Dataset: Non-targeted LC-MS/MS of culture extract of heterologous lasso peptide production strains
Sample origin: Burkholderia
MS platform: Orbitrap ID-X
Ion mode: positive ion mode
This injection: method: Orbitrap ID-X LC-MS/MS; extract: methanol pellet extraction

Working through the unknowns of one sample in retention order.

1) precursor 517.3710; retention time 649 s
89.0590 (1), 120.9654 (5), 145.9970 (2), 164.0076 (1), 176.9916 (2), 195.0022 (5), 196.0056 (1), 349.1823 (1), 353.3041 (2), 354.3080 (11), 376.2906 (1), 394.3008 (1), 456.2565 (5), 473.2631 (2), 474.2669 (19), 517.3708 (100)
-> Composition C26H54NaO8+; not identified further. Another ion of the same compound would help confirm this.

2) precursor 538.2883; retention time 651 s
89.0597 (16, C4H9O2+), 124.9375 (10), 133.0860 (8, C6H13O3+), 167.9797 (85), 185.9904 (10), 281.2955 (11), 282.2795 (33, C18H36NO+), 283.2828 (38), 299.3059 (9), 300.3094 (10), 327.2015 (6), 477.2344 (100, C23H33N4O7+), 538.2865 (40, precursor)
-> Best ion formula, uncertain: C25H40N5O8+. This spectrum alone may not be enough to confirm it.

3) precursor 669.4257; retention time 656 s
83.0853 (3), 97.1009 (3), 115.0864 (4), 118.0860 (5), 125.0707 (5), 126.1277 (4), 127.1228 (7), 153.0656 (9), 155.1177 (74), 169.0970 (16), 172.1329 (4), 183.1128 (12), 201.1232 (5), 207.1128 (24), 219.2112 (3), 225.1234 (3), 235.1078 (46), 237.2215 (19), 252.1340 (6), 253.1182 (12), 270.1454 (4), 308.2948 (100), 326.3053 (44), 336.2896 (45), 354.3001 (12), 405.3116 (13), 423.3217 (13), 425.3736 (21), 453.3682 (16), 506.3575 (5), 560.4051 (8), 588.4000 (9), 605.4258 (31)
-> Fragments with one fitting formula: 169.0970 C8H13N2O2+, 155.1177 C8H15N2O+, 153.0656 C7H9N2O2+, 127.1228 C7H15N2+, 118.0860 C5H12NO2+. Formula: undetermined. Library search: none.

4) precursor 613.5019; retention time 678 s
87.0436 (4, C4H7O2+), 89.0592 (24), 90.0627 (2), 93.8900 (1), 98.0308 (1), 133.0853 (15), 177.1116 (2), 193.1763 (1), 371.2272 (3), 415.2522 (6), 611.0142 (1), 613.5007 (100, precursor)
-> Ion C34H70NaO7+, likely [M+Na]+ of C34H70O7; structure open. Another ion of the same compound would help confirm this.

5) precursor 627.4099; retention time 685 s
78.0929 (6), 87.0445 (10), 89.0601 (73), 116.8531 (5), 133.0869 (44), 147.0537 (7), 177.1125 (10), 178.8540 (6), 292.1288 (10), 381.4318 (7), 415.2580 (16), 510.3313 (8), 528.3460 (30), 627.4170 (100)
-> Fragments with one fitting formula: 89.0601 C4H9O2+, 87.0445 C4H7O2+. Possible markers: 89.0601 (polyethylene glycol unit). Formula: undetermined. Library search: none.

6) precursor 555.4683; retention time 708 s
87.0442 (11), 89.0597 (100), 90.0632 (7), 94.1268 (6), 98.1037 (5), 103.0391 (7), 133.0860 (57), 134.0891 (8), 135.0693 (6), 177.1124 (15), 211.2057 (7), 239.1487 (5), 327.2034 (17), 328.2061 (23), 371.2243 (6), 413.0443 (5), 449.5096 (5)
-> Ion C29H64NO8+, likely [M+NH4]+ of C29H60O8; structure open. The selected precursor is its M+1 isotope peak.

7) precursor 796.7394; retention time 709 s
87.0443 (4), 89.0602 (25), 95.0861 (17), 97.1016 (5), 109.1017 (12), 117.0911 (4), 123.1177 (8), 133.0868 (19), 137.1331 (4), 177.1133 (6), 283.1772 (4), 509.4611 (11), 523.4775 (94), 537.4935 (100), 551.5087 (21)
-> Composition C49H98NO6+; not identified further. This scan alone may not settle the call.

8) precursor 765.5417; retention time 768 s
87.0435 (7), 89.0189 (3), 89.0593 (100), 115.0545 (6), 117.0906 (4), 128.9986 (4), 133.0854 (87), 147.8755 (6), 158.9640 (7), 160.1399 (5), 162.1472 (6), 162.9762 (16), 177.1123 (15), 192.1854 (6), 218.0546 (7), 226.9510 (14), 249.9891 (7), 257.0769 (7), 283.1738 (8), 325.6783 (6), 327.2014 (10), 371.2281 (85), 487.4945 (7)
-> Fragments with one fitting formula: 115.0545 C9H7+, 89.0593 C4H9O2+, 87.0435 C4H7O2+. Possible markers: 89.0593 (polyethylene glycol unit). Formula: undetermined. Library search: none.

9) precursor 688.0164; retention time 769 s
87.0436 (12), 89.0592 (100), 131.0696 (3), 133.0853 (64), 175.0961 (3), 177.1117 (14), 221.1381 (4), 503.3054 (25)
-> Fragments with one fitting formula: 89.0592 C4H9O2+, 87.0436 C4H7O2+. Possible markers: 89.0592 (polyethylene glycol unit). Formula: undetermined. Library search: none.

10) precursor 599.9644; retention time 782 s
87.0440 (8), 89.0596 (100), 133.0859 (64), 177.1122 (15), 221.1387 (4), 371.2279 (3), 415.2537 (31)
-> Fragments with one fitting formula: 133.0859 C6H13O3+, 89.0596 C4H9O2+, 87.0440 C4H7O2+. Possible markers: 133.0859 (polyethylene glycol unit), 89.0596 (polyethylene glycol unit). Formula: undetermined. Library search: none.

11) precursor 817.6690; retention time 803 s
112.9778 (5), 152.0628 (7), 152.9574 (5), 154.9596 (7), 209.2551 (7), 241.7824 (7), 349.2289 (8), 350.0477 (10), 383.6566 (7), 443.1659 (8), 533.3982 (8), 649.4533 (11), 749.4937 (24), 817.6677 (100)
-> Composition C49H94KO6+; not identified further. Another ion of the same compound would help confirm this.

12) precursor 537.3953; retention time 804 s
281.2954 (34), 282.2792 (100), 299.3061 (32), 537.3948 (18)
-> Ranked ion formulas (unconfirmed): C27H57N2O6S+, score 0.35. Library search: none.

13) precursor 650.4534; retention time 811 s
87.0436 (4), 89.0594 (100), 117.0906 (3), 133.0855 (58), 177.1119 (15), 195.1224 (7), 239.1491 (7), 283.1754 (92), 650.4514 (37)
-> Fragments with one fitting formula: 133.0855 C6H13O3+, 89.0594 C4H9O2+. Possible markers: 133.0855 (polyethylene glycol unit), 89.0594 (polyethylene glycol unit). Formula: undetermined. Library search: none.

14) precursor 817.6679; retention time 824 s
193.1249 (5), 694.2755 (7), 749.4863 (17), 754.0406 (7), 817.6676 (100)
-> Composition C49H94KO6+; not identified further. Another ion of the same compound would help confirm this.
